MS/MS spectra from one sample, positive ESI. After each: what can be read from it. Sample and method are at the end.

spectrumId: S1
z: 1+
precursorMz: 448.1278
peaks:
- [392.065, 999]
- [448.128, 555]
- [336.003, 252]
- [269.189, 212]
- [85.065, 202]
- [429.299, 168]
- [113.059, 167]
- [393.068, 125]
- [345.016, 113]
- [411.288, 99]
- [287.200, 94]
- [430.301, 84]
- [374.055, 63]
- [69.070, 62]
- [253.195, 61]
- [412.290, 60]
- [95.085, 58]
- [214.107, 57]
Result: Likely metal adduct ion. Estimated probability 0.50. Elutes at 6.1 min.

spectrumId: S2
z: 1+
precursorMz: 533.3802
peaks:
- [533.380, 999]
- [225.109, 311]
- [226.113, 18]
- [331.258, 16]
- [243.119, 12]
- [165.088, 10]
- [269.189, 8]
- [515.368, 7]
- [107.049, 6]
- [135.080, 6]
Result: Ion C30H54NaO6+, likely [M+Na]+ of C30H54O6; structure open. Estimated probability 0.84. Elutes at 6.1 min.
Assigned peaks: 533.380: precursor | 225.109: C10H18NaO4+

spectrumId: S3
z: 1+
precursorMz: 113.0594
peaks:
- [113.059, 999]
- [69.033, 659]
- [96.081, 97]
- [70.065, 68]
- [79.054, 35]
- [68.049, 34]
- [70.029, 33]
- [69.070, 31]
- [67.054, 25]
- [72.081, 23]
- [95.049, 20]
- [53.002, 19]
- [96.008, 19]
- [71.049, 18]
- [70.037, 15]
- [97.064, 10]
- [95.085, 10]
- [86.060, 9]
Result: Low-mass fragments fit 79.054 C6H7+, 70.029 C3H4NO+, 69.033 C4H5O+, 68.049 C4H6N+. No confident formula. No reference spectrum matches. Elutes at 6.3 min.

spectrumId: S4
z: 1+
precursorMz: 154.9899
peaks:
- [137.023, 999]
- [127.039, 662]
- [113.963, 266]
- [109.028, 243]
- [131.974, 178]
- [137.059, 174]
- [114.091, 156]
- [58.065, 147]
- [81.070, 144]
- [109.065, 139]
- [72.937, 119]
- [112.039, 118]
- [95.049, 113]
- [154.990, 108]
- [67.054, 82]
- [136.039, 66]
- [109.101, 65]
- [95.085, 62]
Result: Probably not a sample metabolite as such: iron adduct ion, FeC4H7N2O+. This scan alone may not settle the call. Estimated probability 0.91. Elutes at 6.3 min.

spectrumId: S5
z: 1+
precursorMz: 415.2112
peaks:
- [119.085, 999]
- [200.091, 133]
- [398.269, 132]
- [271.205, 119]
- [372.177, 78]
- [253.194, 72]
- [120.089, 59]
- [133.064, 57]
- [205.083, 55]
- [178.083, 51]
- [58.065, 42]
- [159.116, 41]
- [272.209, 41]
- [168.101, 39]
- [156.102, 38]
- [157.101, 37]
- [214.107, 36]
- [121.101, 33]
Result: Best ion formula, uncertain: C24H31O6+. Estimated probability 0.61. Elutes at 6.3 min.
Assigned peaks: 271.205: C19H27O+ | 253.194: C19H25+ | 159.116: C12H15+ | 133.064: C9H9O+ | 119.085: C9H11+

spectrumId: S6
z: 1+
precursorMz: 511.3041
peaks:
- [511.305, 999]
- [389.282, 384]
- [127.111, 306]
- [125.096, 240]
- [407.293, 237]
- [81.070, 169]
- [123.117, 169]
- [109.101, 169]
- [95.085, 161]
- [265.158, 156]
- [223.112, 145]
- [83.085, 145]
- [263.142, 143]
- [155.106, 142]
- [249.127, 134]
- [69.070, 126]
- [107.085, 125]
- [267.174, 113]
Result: Tentative formulas, best first: C31H43O6+ 0.88. Under C31H43O6+: peaks explained: 407.293 C28H39O2+, 389.282 C28H37O+, 267.174 C19H23O+, 265.158 C19H21O+, 263.142 C19H19O+, 249.127 C18H17O+, 223.112 C16H15O+, 155.106 C9H15O2+, 127.111 C8H15O+, 125.096 C8H13O+, 123.117 C9H15+, 109.101 C8H13+, 107.085 C8H11+, 95.085 C7H11+, 83.085 C6H11+, 81.070 C6H9+, 69.070 C5H9+. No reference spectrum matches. Elutes at 6.3 min.

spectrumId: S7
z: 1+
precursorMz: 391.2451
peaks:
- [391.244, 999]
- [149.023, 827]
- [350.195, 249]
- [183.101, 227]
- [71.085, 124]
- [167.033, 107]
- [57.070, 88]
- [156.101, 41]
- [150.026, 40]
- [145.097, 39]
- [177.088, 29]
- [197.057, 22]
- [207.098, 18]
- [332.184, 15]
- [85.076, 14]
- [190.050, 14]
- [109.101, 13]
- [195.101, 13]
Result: Best ion formula, uncertain: C21H36NaO5+. Estimated probability 0.63. Elutes at 6.3 min.
Assigned peaks: 391.244: precursor | 183.101: C10H15O3+ | 167.033: C8H7O4+ | 149.023: C8H5O3+ | 71.085: C5H11+ | 57.070: C4H9+

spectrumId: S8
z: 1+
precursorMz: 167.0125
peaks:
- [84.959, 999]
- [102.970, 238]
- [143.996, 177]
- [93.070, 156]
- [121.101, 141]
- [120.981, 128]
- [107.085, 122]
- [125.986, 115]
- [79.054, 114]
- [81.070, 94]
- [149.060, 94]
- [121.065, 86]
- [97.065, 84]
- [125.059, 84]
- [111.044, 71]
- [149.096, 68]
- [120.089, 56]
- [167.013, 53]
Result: Likely inorganic or metal-containing ion. This scan alone may not settle the call. Estimated probability 0.78. Elutes at 6.4 min.

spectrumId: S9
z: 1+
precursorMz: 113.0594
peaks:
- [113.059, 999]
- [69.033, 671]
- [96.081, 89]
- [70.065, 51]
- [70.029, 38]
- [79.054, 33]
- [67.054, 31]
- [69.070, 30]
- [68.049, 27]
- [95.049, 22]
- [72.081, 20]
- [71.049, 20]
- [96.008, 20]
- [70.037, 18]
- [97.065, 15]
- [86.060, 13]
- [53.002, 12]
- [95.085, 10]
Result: Tentatively (Hydroxyethyl)methacrylate, C=C(C)C(=O)OCCO (C6H10O3, [M+H-H2O]+). Estimated probability 0.67. Elutes at 6.4 min.
Assigned peaks: 113.059: precursor | 69.070: C5H9+ (CO2 lost) | 69.033: C4H5O+ (C2H4O lost) | 67.054: C5H7+ (CH2O2 lost)
Structure candidates for C6H10O3 [M+H-H2O]+, most likely first: (Hydroxyethyl)methacrylate, C=C(C)C(=O)OCCO (67%) | none of these (33%)

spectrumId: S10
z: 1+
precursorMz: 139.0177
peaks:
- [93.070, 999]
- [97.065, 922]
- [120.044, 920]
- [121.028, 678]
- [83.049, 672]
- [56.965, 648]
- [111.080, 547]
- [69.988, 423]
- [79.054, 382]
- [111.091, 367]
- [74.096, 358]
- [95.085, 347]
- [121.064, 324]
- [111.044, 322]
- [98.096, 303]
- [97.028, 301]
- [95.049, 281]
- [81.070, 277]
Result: Probably not a sample metabolite as such: calcium adduct ion, CaC4H7N2O+. This scan alone may not settle the call. Estimated probability 0.77. Elutes at 6.5 min.

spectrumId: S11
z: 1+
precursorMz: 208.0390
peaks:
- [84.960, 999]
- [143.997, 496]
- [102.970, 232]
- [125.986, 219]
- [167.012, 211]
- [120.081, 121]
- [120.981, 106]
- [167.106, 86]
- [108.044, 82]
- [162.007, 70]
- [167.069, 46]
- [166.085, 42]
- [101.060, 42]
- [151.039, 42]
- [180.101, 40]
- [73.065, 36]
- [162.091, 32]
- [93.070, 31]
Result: Probably not a sample metabolite as such: calcium adduct ion, CaC7H10N3O2+. Estimated probability 0.63. Elutes at 6.5 min.

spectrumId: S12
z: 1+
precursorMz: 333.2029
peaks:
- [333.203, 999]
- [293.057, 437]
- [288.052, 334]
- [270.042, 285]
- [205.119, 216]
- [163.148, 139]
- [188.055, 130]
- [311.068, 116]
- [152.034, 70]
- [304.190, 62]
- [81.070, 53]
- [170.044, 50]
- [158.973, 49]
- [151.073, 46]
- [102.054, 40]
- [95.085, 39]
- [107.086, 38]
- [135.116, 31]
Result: Best ion formula, uncertain: C18H30NaO4+. Elutes at 6.5 min.

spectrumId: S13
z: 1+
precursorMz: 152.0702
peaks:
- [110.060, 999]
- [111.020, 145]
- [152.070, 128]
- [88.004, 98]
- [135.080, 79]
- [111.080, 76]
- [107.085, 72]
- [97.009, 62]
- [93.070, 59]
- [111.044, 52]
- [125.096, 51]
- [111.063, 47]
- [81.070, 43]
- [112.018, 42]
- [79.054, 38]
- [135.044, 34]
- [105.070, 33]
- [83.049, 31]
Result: Ion C8H10NO2+, likely [M+H]+ of C8H9NO2; structure open. Estimated probability 0.83. Elutes at 6.5 min.
Assigned peaks: 152.070: precursor | 111.044: C6H7O2+ (C2H3N lost) | 110.060: C6H8NO+ (C2H2O lost) | 93.070: C7H9+ (CHNO2 lost) | 81.070: C6H9+ (C2HNO2 lost)
Structure candidates for C8H9NO2 [M+H]+, most likely first: Acetaminophen, CC(=O)Nc1ccc(O)cc1 (18%) | 3-Acetamidophenol, CC(=O)Nc1cccc(O)c1 (8%) | none of these (74%)

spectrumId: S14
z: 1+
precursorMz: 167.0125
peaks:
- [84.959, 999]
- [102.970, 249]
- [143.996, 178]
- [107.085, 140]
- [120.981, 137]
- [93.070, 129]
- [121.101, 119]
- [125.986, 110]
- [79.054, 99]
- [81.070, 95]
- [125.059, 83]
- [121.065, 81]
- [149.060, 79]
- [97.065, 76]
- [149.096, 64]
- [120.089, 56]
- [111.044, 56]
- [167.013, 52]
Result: Probably not a sample metabolite as such: calcium adduct ion, CaC5H7N2O2+. Estimated probability 0.54. Elutes at 6.6 min.

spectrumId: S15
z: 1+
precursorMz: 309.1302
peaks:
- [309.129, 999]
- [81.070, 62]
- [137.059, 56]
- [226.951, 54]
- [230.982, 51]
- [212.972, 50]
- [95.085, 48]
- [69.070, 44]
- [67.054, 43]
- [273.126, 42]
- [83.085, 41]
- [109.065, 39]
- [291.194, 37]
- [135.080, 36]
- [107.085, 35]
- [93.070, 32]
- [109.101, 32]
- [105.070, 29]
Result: Best ion formula, uncertain: C14H22NaO6+. This scan alone may not settle the call. Estimated probability 0.73. Elutes at 6.6 min.
Assigned peaks: 309.129: precursor | 137.059: C8H9O2+ | 135.080: C9H11O+ | 109.101: C8H13+ | 109.065: C7H9O+ | 107.085: C8H11+ | 105.070: C8H9+ | 95.085: C7H11+ | 93.070: C7H9+ | 83.085: C6H11+ | 81.070: C6H9+ | 69.070: C5H9+ | 67.054: C5H7+

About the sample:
Sample origin: Alternaria
Acquired on: Q Exactive
Sample: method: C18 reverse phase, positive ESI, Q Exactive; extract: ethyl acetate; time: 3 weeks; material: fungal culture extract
Data set: Chemical and Genetic Fungal Diversity
Keywords: LCMS, ALTERNARIA
